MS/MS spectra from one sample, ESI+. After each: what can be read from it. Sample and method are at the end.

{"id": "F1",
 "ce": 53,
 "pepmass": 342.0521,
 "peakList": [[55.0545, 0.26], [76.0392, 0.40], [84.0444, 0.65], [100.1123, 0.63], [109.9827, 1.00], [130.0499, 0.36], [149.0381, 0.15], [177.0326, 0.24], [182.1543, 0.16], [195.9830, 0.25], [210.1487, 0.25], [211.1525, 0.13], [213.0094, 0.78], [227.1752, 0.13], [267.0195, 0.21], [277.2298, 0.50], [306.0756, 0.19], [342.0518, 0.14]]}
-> Losses from the precursor: HCl to 306.0756, C2H5NO2 to 267.0195, C5H7NO3 to 213.0094. Formula candidates: C10H17ClN3O6S+ (72% of fragment height). Top candidate: [M+H]+ of C10H16ClN3O6S. If C10H17ClN3O6S+: fragment formulas: 306.0756 C10H16N3O6S+, 267.0195 C8H12ClN2O4S+, 213.0094 C5H10ClN2O3S+, 195.9830 C5H7ClNO3S+, 177.0326 C5H9N2O3S+, 149.0381 C4H9N2O2S+, 130.0499 C5H8NO3+, 109.9827 C2H5ClNS+, 100.1123 C6H14N+, 84.0444 C4H6NO+, 76.0392 C2H6NO2+, 55.0545 C4H7+. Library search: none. Elutes at 15.4 min.

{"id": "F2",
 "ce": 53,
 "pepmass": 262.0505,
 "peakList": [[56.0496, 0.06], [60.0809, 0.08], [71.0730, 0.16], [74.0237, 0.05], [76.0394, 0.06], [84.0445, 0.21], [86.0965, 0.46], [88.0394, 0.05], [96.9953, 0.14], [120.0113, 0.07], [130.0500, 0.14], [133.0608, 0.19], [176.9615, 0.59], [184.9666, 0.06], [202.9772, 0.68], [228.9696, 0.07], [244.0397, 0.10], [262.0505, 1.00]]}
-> Losses from the precursor: H2O to 244.0397, C3H9N to 202.9772. Low-mass fragments fit 130.0500 C5H8NO3+, 88.0394 C3H6NO2+, 84.0445 C4H6NO+, 76.0394 C2H6NO2+, 74.0237 C2H4NO2+, 60.0809 C3H10N+, 56.0496 C3H6N+. Possible markers: 84.0445 (glutamate or glutamine fragment). Formula candidates: C9H14ClN3O2P+ (76% of fragment height). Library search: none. Elutes at 15.6 min.

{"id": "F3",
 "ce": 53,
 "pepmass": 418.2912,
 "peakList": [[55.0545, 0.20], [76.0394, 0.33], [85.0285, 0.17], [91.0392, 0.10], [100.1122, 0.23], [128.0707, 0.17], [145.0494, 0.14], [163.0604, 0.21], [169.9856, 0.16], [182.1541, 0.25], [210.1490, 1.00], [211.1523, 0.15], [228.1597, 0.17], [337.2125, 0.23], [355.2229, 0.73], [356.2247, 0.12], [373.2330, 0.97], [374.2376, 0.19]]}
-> Ion formula probably C20H40N3O6+. Elutes at 15.7 min.
Annotated peaks: 55.0545 C4H7+; 76.0394 C2H6NO2+; 85.0285 C4H5O2+; 91.0392 C3H7O3+; 100.1122 C6H14N+; 128.0707 C6H10NO2+; 145.0494 C6H9O4+; 163.0604 C6H11O5+; 182.1541 C11H20NO+; 210.1490 C12H20NO2+; 228.1597 C12H22NO3+ loss of C8H18N2O3; 337.2125 C18H29N2O4+ loss of C2H11NO2; 355.2229 C18H31N2O5+ loss of C2H9NO; 373.2330 C18H33N2O6+ loss of C2H7N

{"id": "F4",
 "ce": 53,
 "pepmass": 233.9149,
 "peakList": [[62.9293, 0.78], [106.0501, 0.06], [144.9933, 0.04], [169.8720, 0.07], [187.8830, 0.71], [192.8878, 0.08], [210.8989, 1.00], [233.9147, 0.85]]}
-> Likely inorganic or metal-containing ion. Elutes at 15.7 min.

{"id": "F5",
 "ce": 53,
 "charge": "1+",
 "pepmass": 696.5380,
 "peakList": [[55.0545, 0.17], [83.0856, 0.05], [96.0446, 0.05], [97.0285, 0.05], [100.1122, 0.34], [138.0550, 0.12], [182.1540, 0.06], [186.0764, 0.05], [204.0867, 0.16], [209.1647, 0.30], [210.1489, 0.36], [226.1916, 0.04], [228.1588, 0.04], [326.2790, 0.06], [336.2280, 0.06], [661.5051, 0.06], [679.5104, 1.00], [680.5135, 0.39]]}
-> Tentatively O=C1CCCCC(=O)NCCCCCCNC(=O)CCCCC(=O)NCCCCCCNC(=O)CCCCC(=O)NCCCCCCN1 or a related isomer (C36H66N6O6, [M+NH4]+). Elutes at 15.1 min.
Chance of each structure for C36H66N6O6 [M+NH4]+: O=C1CCCCC(=O)NCCCCCCNC(=O)CCCCC(=O)NCCCCCCNC(=O)CCCCC(=O)NCCCCCCN1, p=0.35; other, p=0.65
Annotated peaks: 55.0545 C4H7+; 83.0856 C6H11+; 96.0446 C5H6NO+; 97.0285 C5H5O2+; 100.1122 C6H14N+; 138.0550 C7H8NO2+; 182.1540 C11H20NO+; 186.0764 C8H12NO4+; 204.0867 C8H14NO5+; 209.1647 C12H21N2O+; 210.1489 C12H20NO2+; 226.1916 C12H24N3O+; 228.1588 C12H22NO3+; 336.2280 C18H30N3O3+; 679.5104 C36H67N6O6+ loss of NH3

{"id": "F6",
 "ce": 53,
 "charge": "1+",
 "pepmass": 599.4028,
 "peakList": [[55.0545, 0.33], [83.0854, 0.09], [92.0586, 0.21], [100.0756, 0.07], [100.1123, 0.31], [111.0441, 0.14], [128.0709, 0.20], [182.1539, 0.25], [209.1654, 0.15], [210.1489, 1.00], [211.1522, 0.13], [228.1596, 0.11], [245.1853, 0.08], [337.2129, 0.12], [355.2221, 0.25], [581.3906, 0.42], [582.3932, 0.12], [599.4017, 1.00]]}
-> Low-mass fragments fit 128.0709 C6H10NO2+, 111.0441 C6H7O2+, 100.1123 C6H14N+, 100.0756 C5H10NO+, 83.0854 C6H11+, 55.0545 C4H7+. Formula candidates: C30H55N4O8+ (88% of fragment height). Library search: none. Elutes at 15.7 min.

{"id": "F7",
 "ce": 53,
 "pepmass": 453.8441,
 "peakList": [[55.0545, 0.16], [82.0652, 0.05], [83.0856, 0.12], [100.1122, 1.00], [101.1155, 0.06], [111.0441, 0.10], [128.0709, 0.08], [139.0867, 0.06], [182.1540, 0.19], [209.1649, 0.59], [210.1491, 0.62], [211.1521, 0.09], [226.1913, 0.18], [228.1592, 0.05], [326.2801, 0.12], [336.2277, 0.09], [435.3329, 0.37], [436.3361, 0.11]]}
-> Low-mass fragments fit 139.0867 C7H11N2O+, 128.0709 C6H10NO2+, 111.0441 C6H7O2+, 100.1122 C6H14N+, 83.0856 C6H11+, 82.0652 C5H8N+, 55.0545 C4H7+. No formula scored well. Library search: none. The spectrum may be mixed. Elutes at 15.7 min.

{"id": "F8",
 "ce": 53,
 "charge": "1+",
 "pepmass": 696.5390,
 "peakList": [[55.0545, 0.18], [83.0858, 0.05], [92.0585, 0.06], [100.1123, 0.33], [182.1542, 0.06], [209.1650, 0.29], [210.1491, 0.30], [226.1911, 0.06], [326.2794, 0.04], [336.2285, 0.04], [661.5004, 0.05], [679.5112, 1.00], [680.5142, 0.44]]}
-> Tentatively O=C1CCCCC(=O)NCCCCCCNC(=O)CCCCC(=O)NCCCCCCNC(=O)CCCCC(=O)NCCCCCCN1 or a related isomer (C36H66N6O6, [M+NH4]+). Elutes at 15.7 min.
Chance of each structure for C36H66N6O6 [M+NH4]+: O=C1CCCCC(=O)NCCCCCCNC(=O)CCCCC(=O)NCCCCCCNC(=O)CCCCC(=O)NCCCCCCN1, p=0.36; other, p=0.64
Annotated peaks: 55.0545 C4H7+; 83.0858 C6H11+; 100.1123 C6H14N+; 182.1542 C11H20NO+; 209.1650 C12H21N2O+; 210.1491 C12H20NO2+; 226.1911 C12H24N3O+; 336.2285 C18H30N3O3+; 661.5004 C36H65N6O5+ loss of H2O + NH3; 679.5112 C36H67N6O6+ loss of NH3

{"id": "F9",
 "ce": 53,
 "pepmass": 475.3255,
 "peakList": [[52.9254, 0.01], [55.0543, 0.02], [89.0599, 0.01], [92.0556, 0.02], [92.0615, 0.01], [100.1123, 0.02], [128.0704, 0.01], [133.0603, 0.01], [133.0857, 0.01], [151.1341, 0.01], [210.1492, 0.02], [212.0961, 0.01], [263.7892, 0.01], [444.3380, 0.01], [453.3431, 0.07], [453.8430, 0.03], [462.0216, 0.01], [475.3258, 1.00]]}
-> Low-mass fragments fit 133.0857 C6H13O3+, 128.0704 C6H10NO2+, 100.1123 C6H14N+, 89.0599 C4H9O2+, 55.0543 C4H7+. Possible markers: 89.0599 (polyethylene glycol unit). No formula scored well. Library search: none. Elutes at 15.7 min.

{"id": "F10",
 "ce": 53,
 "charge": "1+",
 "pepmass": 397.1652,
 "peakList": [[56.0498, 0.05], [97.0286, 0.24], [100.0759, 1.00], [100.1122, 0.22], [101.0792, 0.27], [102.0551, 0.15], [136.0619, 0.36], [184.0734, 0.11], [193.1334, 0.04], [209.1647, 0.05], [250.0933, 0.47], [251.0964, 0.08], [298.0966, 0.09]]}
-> Tentatively CC(=O)C(N)CC[S+](C)CC1OC(n2cnc3c(N)ncnc32)C(O)C1O or a related isomer (C16H25N6O4S, [M]+). Class: 5'-deoxyribonucleosides. Elutes at 15.4 min.
Chance of each structure for C16H25N6O4S [M]+: CC(=O)C(N)CC[S+](C)CC1OC(n2cnc3c(N)ncnc32)C(O)C1O, p=0.30; CC(=O)NCCC[S+](C)CC1OC(n2cnc3c(N)ncnc32)C(O)C1O, p=0.19; other, p=0.51
Annotated peaks: 56.0498 C3H6N+; 97.0286 C5H5O2+; 100.0759 C5H10NO+; 100.1122 C6H14N+; 102.0551 C4H8NO2+; 136.0619 C5H6N5+; 193.1334 C11H17N2O+; 209.1647 C12H21N2O+ loss of C4H4N4O3S; 250.0933 C10H12N5O3+ loss of C6H13NOS; 298.0966 C11H16N5O3S+ loss of C5H9NO

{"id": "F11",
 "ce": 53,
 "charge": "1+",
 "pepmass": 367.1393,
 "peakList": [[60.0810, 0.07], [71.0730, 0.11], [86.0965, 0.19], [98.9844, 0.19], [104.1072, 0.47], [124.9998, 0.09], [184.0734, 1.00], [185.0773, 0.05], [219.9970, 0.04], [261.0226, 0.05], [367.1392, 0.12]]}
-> Ion formula probably C10H29N2O8P2+. Elutes at 15.1 min.
Annotated peaks: 60.0810 C3H10N+; 86.0965 C5H12N+; 98.9844 H4O4P+; 104.1072 C5H14NO+; 124.9998 C2H6O4P+; 184.0734 C5H15NO4P+ loss of C5H14NO4P; 367.1392 C10H29N2O8P2+ (precursor)

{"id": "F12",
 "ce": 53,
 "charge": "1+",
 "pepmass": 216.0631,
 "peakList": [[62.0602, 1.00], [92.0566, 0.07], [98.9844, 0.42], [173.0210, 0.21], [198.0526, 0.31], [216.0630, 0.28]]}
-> [M+H]+ of C5H14NO6P, probably glycerol-3-phosphoethanolamine, NCCOP(=O)(O)OCC(O)CO. Class: Glycerophospholipids. Elutes at 15.5 min.
Chance of each structure for C5H14NO6P [M+H]+: glycerol-3-phosphoethanolamine, NCCOP(=O)(O)OCC(O)CO, p=0.87; other, p=0.13
Annotated peaks: 62.0602 C2H8NO+ loss of C3H7O5P; 98.9844 H4O4P+ loss of C5H11NO2; 173.0210 C3H10O6P+ loss of C2H5N; 198.0526 C5H13NO5P+ loss of H2O; 216.0630 C5H15NO6P+ (precursor)

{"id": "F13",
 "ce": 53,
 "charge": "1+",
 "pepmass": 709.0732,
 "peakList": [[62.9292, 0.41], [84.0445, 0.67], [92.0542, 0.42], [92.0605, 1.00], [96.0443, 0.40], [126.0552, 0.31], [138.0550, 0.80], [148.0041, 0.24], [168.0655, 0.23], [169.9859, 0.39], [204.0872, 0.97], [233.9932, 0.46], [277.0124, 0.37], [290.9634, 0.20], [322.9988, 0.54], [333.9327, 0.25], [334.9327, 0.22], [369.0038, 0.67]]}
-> Low-mass fragments fit 168.0655 C8H10NO3+, 138.0550 C7H8NO2+, 126.0552 C6H8NO2+, 96.0443 C5H6NO+, 84.0445 C4H6NO+. Possible markers: 84.0445 (glutamate or glutamine fragment). No formula scored well. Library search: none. Elutes at 15.7 min.

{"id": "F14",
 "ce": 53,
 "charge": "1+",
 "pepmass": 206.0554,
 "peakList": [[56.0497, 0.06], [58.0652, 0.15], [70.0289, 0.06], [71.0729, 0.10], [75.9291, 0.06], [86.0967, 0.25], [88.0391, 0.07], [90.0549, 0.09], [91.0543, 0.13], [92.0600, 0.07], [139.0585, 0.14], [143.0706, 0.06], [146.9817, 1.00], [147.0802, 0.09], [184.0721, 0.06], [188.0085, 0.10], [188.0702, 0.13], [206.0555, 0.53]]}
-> Tentatively Phosphocholine, C[N+](C)(C)CCOP(=O)([O-])O (C5H14NO4P, [M+Na]+). This spectrum alone may not be enough to confirm it. Elutes at 15.1 min.
Chance of each structure for C5H14NO4P [M+Na]+: Phosphocholine, C[N+](C)(C)CCOP(=O)([O-])O, p=0.50; other, p=0.50
Annotated peaks: 56.0497 C3H6N+ loss of C2H8NaO4P; 58.0652 C3H8N+ loss of C2H6NaO4P; 70.0289 C3H4NO+ loss of C2H10NaO3P; 86.0967 C5H12N+ loss of H2NaO4P; 146.9817 C2H5NaO4P+ loss of C3H9N; 206.0555 C5H14NNaO4P+ (precursor)

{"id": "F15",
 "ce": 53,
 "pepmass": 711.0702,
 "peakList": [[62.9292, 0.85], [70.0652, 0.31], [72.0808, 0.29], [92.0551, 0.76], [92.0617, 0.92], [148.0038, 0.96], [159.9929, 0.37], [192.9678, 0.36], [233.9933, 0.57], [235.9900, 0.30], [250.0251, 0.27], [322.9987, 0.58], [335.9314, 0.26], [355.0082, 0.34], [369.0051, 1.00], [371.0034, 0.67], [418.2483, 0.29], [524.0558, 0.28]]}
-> Low-mass fragments fit 72.0808 C4H10N+, 70.0652 C4H8N+. Possible markers: 70.0652 (proline immonium). No formula scored well. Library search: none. Elutes at 15.7 min.

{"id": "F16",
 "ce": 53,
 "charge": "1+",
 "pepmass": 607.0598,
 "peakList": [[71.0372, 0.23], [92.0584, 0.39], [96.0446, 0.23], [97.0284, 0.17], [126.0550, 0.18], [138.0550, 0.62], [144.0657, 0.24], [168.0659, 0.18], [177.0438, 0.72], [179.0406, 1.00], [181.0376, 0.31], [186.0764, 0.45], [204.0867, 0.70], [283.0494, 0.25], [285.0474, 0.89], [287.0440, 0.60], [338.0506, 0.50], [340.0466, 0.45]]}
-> Low-mass fragments fit 168.0659 C8H10NO3+, 144.0657 C6H10NO3+, 138.0550 C7H8NO2+, 126.0550 C6H8NO2+, 97.0284 C5H5O2+, 96.0446 C5H6NO+. No formula scored well. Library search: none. Elutes at 15.6 min.

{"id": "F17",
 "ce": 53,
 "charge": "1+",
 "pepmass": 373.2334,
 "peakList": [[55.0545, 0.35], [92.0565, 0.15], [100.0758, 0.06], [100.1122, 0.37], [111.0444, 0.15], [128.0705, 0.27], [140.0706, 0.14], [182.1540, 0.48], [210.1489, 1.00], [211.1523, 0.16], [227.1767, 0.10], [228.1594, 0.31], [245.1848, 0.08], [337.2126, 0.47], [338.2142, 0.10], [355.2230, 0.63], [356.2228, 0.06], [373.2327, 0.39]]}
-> [M+H]+ of C18H32N2O6, probably O=C(O)CCCCC(=O)NCCCCCCNC(=O)CCCCC(=O)O. Elutes at 15.5 min.
Chance of each structure for C18H32N2O6 [M+H]+: O=C(O)CCCCC(=O)NCCCCCCNC(=O)CCCCC(=O)O, p=0.76; other, p=0.24
Annotated peaks: 55.0545 C4H7+; 100.0758 C5H10NO+; 100.1122 C6H14N+; 111.0444 C6H7O2+; 128.0705 C6H10NO2+; 140.0706 C7H10NO2+; 182.1540 C11H20NO+ loss of C7H13NO5; 210.1489 C12H20NO2+ loss of C6H13NO4; 228.1594 C12H22NO3+ (*CCCCCCNC(=O)CCCCC(=O)O); 337.2126 C18H29N2O4+ loss of 2 H2O; 355.2230 C18H31N2O5+ loss of H2O; 373.2327 C18H33N2O6+ (precursor)

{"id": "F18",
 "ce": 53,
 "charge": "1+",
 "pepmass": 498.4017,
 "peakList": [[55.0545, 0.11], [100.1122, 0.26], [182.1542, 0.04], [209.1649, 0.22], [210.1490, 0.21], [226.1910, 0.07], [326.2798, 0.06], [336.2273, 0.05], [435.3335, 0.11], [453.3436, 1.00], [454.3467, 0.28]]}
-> Losses from the precursor: C2H7N to 453.3436. Low-mass fragments fit 100.1122 C6H14N+, 55.0545 C4H7+. No formula scored well. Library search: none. Elutes at 15.7 min.

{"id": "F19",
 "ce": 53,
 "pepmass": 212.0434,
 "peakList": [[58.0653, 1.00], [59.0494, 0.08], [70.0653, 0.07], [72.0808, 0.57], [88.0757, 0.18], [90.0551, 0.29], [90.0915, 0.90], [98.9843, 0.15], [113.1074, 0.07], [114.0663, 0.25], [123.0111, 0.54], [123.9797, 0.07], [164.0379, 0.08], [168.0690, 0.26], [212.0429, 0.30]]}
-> [M+H]+ of C4H10N3O5P; probably Phosphocreatine, CN(CC(=O)O)C(=N)NP(=O)(O)O or a near isomer. Class: Carboxylic acids and derivatives. The spectrum may be mixed. Elutes at 15.5 min.
Chance of each structure for C4H10N3O5P [M+H]+: Phosphocreatine, CN(CC(=O)O)C(=N)NP(=O)(O)O, p=0.42; other, p=0.58
Annotated peaks: 58.0653 C3H8N+ loss of CH3N2O5P; 59.0494 C3H7O+ loss of CH4N3O4P; 70.0653 C4H8N+ loss of H3N2O5P; 72.0808 C4H10N+ loss of HN2O5P; 88.0757 C4H10NO+ loss of HN2O4P; 90.0551 C3H8NO2+ loss of CH3N2O3P; 98.9843 H4O4P+ loss of C4H7N3O; 114.0663 C4H8N3O+ loss of H3PO4; 123.9797 CH3NO4P+ loss of C3H8N2O; 212.0429 C4H11N3O5P+ (precursor)

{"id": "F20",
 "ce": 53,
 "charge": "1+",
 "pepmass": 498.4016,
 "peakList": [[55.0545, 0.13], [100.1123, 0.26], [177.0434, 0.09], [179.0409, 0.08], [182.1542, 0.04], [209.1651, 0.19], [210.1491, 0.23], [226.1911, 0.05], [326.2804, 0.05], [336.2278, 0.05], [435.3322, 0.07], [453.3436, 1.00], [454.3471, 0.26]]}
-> Losses from the precursor: C2H7N to 453.3436. Low-mass fragments fit 100.1123 C6H14N+, 55.0545 C4H7+. No formula scored well. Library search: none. Elutes at 15.1 min.

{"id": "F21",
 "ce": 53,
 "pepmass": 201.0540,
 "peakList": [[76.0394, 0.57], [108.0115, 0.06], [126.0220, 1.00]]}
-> Losses from the precursor: C2H5NO2 to 126.0220. Formula candidates: C4H13N2O5S+ (79% of fragment height). Top candidate: [M+H]+ of C4H12N2O5S. If C4H13N2O5S+: fragment formulas: 126.0220 C2H8NO3S+, 108.0115 C2H6NO2S+, 76.0394 C2H6NO2+. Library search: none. Elutes at 15.7 min.

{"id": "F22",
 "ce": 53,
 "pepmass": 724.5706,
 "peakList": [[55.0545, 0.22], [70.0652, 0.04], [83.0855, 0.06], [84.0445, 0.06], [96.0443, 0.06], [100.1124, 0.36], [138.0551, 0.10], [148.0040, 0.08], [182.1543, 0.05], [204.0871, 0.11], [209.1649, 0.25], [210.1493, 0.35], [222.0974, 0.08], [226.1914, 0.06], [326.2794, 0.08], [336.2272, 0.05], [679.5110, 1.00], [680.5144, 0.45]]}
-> Low-mass fragments fit 138.0551 C7H8NO2+, 100.1124 C6H14N+, 96.0443 C5H6NO+, 84.0445 C4H6NO+, 83.0855 C6H11+, 55.0545 C4H7+. No formula scored well. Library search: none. Elutes at 15.7 min.

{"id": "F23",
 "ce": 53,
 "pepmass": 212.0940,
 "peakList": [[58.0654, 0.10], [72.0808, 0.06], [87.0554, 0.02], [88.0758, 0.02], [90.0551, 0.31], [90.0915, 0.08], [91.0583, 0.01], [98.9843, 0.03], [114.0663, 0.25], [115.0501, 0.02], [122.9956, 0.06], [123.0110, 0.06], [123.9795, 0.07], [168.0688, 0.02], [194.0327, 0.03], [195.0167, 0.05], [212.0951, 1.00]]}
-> Low-mass fragments fit 90.0915 C4H12NO+, 90.0551 C3H8NO2+, 88.0758 C4H10NO+, 72.0808 C4H10N+, 58.0654 C3H8N+. No formula scored well. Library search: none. The spectrum may be mixed. Elutes at 15.4 min.

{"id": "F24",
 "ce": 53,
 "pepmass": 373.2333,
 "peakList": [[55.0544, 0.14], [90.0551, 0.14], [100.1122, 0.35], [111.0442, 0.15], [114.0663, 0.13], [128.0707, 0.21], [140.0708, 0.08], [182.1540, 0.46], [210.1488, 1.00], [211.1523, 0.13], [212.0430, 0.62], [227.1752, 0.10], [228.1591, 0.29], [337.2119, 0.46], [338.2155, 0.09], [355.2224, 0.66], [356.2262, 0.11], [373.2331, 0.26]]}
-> [M+H]+ of C18H32N2O6, probably O=C(O)CCCCC(=O)NCCCCCCNC(=O)CCCCC(=O)O. Elutes at 15.2 min.
Chance of each structure for C18H32N2O6 [M+H]+: O=C(O)CCCCC(=O)NCCCCCCNC(=O)CCCCC(=O)O, p=0.75; other, p=0.25
Annotated peaks: 55.0544 C4H7+; 90.0551 C3H8NO2+; 100.1122 C6H14N+; 111.0442 C6H7O2+; 128.0707 C6H10NO2+; 140.0708 C7H10NO2+; 182.1540 C11H20NO+ loss of C7H13NO5; 210.1488 C12H20NO2+ loss of C6H13NO4; 227.1752 C12H23N2O2+ loss of C6H10O4; 228.1591 C12H22NO3+ (*CCCCCCNC(=O)CCCCC(=O)O); 337.2119 C18H29N2O4+ loss of 2 H2O; 355.2224 C18H31N2O5+ loss of H2O; 373.2331 C18H33N2O6+ (precursor)

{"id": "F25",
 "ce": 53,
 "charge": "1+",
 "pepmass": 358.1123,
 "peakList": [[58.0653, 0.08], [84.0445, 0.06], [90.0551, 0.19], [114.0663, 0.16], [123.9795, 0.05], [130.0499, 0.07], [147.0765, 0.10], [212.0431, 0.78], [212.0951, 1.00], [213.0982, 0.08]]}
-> Low-mass fragments fit 147.0765 C5H11N2O3+, 130.0499 C5H8NO3+, 114.0663 C4H8N3O+, 90.0551 C3H8NO2+, 84.0445 C4H6NO+, 58.0653 C3H8N+. Formula candidates: C14H17N5NaO5+ (92% of fragment height). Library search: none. The spectrum may be mixed. Elutes at 15.1 min.

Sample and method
MS platform: Thermo Q Exactive Orbitrap
Sample: run type: pooled QC; method: MS/MS positive mode; chromatography: HILIC; SeQuant ZIC-pHILIC (150 x 4.2 mm, 5 um); material: Cultured cells
Dataset: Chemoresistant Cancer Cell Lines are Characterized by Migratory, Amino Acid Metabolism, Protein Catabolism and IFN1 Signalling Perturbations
